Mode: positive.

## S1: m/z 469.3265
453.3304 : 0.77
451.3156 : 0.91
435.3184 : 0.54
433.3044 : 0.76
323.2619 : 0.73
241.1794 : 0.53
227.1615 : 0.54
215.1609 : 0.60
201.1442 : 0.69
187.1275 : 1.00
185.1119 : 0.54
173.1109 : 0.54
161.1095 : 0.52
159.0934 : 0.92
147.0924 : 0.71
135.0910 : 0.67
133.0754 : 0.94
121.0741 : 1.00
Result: Mass differences fit H2O to 451.3156, 2 H2O to 433.3044. Low-mass fragments fit 135.0910 C8H11N2+, 133.0754 C8H9N2+. RT 345 s.

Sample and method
Sample origin: Clitocybe nebularis
MS platform: impact HD
Run details: extract: methanol; setting: wild collected, mushroom festival, rural; material: mushroom fruiting body tissue
Project: Mount Pisgah Mushrooms 2019 Samples
Keywords: Mushrooms, Mount Pisgah
Accession: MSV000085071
